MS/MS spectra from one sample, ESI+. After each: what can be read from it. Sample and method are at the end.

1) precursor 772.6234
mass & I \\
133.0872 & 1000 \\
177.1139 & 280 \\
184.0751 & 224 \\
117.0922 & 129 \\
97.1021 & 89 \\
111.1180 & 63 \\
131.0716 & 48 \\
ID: Tentatively CCCCCCCCCCCCCCCCCCOCCOCCOCCOCCOCCOCCOCCOCCOCCOCCOCCO or a related isomer (C40H82O12, [M+NH4]+). (p = 0.52). RT = 46.9 min.
Peak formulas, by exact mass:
  97.1021: C7H13+
  111.1180: C8H15+
  117.0922: C6H13O2+
  131.0716: C6H11O3+
  133.0872: C6H13O3+
  177.1139: C8H17O4+
Candidates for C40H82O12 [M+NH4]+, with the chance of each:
  CCCCCCCCCCCCCCCCCCOCCOCCOCCOCCOCCOCCOCCOCCOCCOCCOCCO (0.45)
  not listed (0.55)

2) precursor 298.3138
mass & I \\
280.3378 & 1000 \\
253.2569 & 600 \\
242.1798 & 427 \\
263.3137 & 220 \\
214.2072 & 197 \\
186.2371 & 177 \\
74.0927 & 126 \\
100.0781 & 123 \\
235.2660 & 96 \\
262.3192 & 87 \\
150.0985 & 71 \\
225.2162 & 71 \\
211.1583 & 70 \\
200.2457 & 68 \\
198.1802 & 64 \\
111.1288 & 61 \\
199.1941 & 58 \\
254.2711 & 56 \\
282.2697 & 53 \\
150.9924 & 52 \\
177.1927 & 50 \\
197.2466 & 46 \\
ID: Best ion formula, uncertain: C19H40NO+. This scan alone may not settle the call. RT = 46.2 min

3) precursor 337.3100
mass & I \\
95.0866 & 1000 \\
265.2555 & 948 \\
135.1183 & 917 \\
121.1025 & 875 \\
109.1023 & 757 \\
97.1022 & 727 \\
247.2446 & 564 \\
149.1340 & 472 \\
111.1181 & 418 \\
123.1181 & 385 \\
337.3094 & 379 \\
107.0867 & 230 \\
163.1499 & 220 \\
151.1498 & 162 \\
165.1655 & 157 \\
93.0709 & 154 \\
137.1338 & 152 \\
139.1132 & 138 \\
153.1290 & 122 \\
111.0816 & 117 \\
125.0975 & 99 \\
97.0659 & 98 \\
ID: Likely formula C22H40O2 ([M+H]+, ion C22H41O2+). (p = 0.73). RT = 46.8 min.
Peak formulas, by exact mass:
  93.0709: C7H9+
  95.0866: C7H11+
  97.0659: C6H9O+
  97.1022: C7H13+
  107.0867: C8H11+
  109.1023: C8H13+
  111.0816: C7H11O+
  111.1181: C8H15+
  121.1025: C9H13+
  123.1181: C9H15+
  125.0975: C8H13O+
  135.1183: C10H15+
  137.1338: C10H17+
  139.1132: C9H15O+ loss of C13H26O
  149.1340: C11H17+ loss of C11H24O2
  151.1498: C11H19+ loss of C11H22O2
  153.1290: C10H17O+ loss of C12H24O
  163.1499: C12H19+ loss of C10H22O2
  165.1655: C12H21+ loss of C10H20O2
  247.2446: C18H31+ loss of C4H10O2
  265.2555: C18H33O+ loss of C4H8O

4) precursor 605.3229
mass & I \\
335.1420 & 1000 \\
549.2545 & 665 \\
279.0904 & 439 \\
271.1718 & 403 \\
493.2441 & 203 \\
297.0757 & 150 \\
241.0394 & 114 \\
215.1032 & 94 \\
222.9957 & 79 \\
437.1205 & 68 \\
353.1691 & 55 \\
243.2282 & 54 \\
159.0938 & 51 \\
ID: The ion is C33H51O6P2+. This scan alone may not settle the call. RT = 47.8 min

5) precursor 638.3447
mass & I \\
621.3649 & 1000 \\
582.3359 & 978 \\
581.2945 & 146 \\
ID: Best ion formula, uncertain: C33H54NO7P2+. This ion alone may not settle the call. Much of the strong signal is not assigned to this ion. RT = 47.7 min

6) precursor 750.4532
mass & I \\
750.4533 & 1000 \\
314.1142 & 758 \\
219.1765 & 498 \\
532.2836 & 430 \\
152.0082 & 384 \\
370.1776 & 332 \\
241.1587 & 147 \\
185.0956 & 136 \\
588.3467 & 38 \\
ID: Likely formula C44H61N3O6 ([M+Na]+, ion C44H61N3NaO6+). (p = 0.85). RT = 48.0 min.
Peak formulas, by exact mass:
  152.0082: C3H3N3NaO3+
  750.4533: C44H61N3NaO6+ precursor
Candidates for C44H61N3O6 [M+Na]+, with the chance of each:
  CC(C)(C)c1cc(Cn2c(=O)n(Cc3cc(C(C)(C)C)c(O)c(C(C)(C)C)c3)c(=O)n(Cc3cc(C(C)(C)C)c(O)c(C(C)(C)C)c3)c2=O)ccc1O (0.24)
  CCCCc1cc(O)ccc1Cn1c(=O)n(Cc2cc(CCCC)c(O)c(CCCC)c2)c(=O)n(Cc2cc(CCCC)c(O)c(CCCC)c2)c1=O (0.03)
  not listed (0.73)

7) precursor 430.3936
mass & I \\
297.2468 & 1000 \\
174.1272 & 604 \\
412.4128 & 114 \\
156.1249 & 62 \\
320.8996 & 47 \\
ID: The ion is C25H52NO4+. This scan alone may not settle the call. Much of the strong signal is not assigned to this ion. RT = 47.1 min

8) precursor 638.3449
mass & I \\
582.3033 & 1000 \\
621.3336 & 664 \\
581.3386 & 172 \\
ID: Best ion formula, uncertain: C33H54NO7P2+. This ion alone may not settle the call. Much of the strong signal is not assigned to this ion. RT = 46.7 min

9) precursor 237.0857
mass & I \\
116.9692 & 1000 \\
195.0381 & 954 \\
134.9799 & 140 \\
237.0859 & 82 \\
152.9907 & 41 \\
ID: Probably not a sample metabolite as such: calcium adduct ion, CaC8H21O3S+. (p = 0.93). RT = 47.8 min

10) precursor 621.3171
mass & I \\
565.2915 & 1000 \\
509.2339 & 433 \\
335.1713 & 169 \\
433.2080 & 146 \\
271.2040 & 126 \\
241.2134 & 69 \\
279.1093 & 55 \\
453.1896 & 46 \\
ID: Likely formula C33H50O7P2 ([M+H]+, ion C33H51O7P2+). This scan alone may not settle the call. (p = 0.89). RT = 47.7 min.
Peak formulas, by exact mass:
  433.2080: C24H35O3P2+ loss of C9H16O4
  565.2915: C30H47O6P2+ loss of C3H4O
Candidates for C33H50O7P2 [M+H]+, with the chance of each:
  CC(C)(C)c1ccc(OP2OCC3(CO2)COP(=O)(Oc2ccc(C(C)(C)C)cc2C(C)(C)C)OC3)c(C(C)(C)C)c1 (0.29)
  CC(C)(C)c1ccc(OP2(=O)OCC3(CO2)COP(=O)(c2ccc(C(C)(C)C)cc2C(C)(C)C)OC3)c(C(C)(C)C)c1 (in silico) (0.03)
  not listed (0.68)

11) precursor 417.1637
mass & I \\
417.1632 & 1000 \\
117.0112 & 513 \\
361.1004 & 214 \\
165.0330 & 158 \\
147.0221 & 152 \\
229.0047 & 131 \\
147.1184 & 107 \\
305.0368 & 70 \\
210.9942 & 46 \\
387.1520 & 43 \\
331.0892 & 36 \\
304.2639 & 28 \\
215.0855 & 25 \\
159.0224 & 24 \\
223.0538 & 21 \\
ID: Tentatively CC(C)(C)c1ccc(OP2OCC3(COP(O)OC3)CO2)c(C(C)(C)C)c1 or a related isomer (C19H30O6P2, [M+H]+). (p = 0.52). RT = 48.2 min.
Peak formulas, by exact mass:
  147.0221: C5H8O3P+
  147.1184: C11H15+
  159.0224: C6H8O3P+
  210.9942: C5H9O5P2+
  229.0047: C5H11O6P2+ loss of C14H20
  305.0368: C11H15O6P2+ loss of C8H16
  331.0892: C14H21O5P2+ loss of C5H10O
  361.1004: C15H23O6P2+ loss of C4H8
  387.1520: C18H29O5P2+ loss of CH2O
  417.1632: C19H31O6P2+ precursor
Candidates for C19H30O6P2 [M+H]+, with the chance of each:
  CC(C)(C)c1ccc(OP2OCC3(COP(O)OC3)CO2)c(C(C)(C)C)c1 (0.35)
  CC(C)(C)c1cccc(C(C)(C)C)c1OP1OCC2(COP(O)OC2)CO1 (in silico) (0.03)
  not listed (0.62)

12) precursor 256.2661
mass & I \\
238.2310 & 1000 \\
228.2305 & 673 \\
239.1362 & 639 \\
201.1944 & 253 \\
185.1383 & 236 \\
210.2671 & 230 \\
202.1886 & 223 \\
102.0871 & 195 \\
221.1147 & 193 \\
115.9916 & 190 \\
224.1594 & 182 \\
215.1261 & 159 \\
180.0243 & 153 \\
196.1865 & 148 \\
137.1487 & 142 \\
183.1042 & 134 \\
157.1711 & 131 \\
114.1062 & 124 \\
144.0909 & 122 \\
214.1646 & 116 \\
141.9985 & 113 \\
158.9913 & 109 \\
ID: Unknown. RT = 47.6 min

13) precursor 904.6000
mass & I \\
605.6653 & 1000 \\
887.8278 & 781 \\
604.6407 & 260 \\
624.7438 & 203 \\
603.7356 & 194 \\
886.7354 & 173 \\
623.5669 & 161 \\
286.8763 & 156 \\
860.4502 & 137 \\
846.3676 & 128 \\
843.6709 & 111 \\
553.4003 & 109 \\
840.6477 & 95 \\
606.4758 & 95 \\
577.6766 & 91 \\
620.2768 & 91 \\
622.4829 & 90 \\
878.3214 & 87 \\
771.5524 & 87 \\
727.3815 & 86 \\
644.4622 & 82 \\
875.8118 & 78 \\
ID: Best ion formula, uncertain: C47H87NO13P+. Much of the strong signal is not assigned to this ion. RT = 48.4 min

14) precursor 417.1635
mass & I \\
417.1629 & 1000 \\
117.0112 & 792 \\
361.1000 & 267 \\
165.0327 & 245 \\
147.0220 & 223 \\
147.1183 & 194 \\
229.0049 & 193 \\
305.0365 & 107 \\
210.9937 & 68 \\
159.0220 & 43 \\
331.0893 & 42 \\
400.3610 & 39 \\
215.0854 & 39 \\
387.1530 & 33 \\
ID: Tentatively CC(C)(C)c1ccc(OP2OCC3(COP(O)OC3)CO2)c(C(C)(C)C)c1 or a related isomer (C19H30O6P2, [M+H]+). (p = 0.52). RT = 46.9 min.
Peak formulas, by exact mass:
  147.0220: C5H8O3P+
  147.1183: C11H15+
  159.0220: C6H8O3P+
  210.9937: C5H9O5P2+
  215.0854: C10H16O3P+
  305.0365: C11H15O6P2+ loss of C8H16
  331.0893: C14H21O5P2+ loss of C5H10O
  361.1000: C15H23O6P2+ loss of C4H8
  387.1530: C18H29O5P2+ loss of CH2O
  417.1629: C19H31O6P2+ precursor
Candidates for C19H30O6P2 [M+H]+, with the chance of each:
  CC(C)(C)c1ccc(OP2OCC3(COP(O)OC3)CO2)c(C(C)(C)C)c1 (0.35)
  CC(C)(C)c1cccc(C(C)(C)C)c1OP1OCC2(COP(O)OC2)CO1 (in silico) (0.03)
  not listed (0.62)

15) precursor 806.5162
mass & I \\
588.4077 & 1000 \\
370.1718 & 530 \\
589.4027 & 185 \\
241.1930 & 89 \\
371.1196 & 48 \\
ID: Likely formula C48H69N3O6 ([M+Na]+, ion C48H69N3NaO6+). Class: Benzene and substituted derivatives. This scan alone may not settle the call. (p = 0.75). RT = 47.1 min.
Candidates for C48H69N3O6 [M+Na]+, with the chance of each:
  Irganox 3114, CC(C)(C)c1cc(Cn2c(=O)n(Cc3cc(C(C)(C)C)c(O)c(C(C)(C)C)c3)c(=O)n(Cc3cc(C(C)(C)C)c(O)c(C(C)(C)C)c3)c2=O)cc(C(C)(C)C)c1O (0.30)
  not listed (0.70)

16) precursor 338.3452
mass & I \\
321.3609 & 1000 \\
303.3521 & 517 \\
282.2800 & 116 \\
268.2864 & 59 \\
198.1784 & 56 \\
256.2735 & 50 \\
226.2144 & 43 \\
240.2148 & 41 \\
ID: The ion is C22H44NO+. This scan alone may not settle the call. Much of the strong signal is not assigned to this ion. RT = 48.0 min

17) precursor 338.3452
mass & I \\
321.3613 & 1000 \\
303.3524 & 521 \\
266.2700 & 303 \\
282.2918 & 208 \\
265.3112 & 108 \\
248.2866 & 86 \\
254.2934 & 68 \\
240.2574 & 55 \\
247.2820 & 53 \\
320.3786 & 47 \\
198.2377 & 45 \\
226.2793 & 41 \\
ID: The ion is C22H44NO+. This scan alone may not settle the call. Much of the strong signal is not assigned to this ion. RT = 46.7 min

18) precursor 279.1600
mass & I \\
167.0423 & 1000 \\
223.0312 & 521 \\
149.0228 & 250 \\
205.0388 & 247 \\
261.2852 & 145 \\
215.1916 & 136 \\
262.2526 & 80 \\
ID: Best ion formula, uncertain: C16H23O4+. This scan alone may not settle the call. Much of the strong signal is not assigned to this ion. RT = 46.0 min

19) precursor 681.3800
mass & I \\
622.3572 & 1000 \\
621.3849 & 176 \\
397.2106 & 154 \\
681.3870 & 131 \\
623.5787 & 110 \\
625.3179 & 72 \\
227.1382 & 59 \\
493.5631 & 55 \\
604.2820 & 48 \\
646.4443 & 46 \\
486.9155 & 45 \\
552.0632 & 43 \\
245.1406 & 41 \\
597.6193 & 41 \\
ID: Unassigned. RT = 48.3 min

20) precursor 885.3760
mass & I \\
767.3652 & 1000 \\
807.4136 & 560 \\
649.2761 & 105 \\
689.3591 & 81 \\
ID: Best ion formula, uncertain: C53H59O8P2+. This scan alone may not settle the call. RT = 46.6 min

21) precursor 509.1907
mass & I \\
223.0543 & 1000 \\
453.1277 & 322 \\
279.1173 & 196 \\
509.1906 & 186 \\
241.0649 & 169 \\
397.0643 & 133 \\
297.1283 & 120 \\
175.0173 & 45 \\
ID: Reads as metal adduct ion. (p = 0.66). RT = 46.4 min

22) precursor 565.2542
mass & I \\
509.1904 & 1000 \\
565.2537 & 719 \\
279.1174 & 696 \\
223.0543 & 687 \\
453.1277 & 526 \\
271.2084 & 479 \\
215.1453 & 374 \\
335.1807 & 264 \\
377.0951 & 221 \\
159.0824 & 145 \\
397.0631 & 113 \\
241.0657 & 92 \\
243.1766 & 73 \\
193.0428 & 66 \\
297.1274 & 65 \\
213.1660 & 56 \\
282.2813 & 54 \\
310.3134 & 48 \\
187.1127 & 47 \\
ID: Best ion formula, uncertain: C29H43O7P2+. (p = 0.58). RT = 48.0 min.
Peak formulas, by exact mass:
  159.0824: C11H11O+
  187.1127: C13H15O+
  213.1660: C16H21+
  215.1453: C15H19O+
  243.1766: C17H23O+
  271.2084: C19H27O+
  377.0951: C15H23O7P2+ loss of C14H20
  397.0631: C17H19O7P2+ loss of C12H24
  453.1277: C21H27O7P2+ loss of C8H16
  509.1904: C25H35O7P2+ loss of C4H8
  565.2537: C29H43O7P2+ precursor

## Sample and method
Species: Mus musculus
Instrument: LTQ Orbitrap Velos
Preparation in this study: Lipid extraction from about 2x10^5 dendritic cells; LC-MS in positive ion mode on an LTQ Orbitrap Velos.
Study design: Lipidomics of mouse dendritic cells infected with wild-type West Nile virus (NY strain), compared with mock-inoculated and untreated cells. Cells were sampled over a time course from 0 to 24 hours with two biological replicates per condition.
Method: lipidomics, positive mode, LTQ Orbitrap Velos
Material: dendritic cells
Treatment: untreated
Time: 0 h
Title: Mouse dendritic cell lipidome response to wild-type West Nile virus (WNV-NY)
Tags: omics, proteomics, West Nile virus
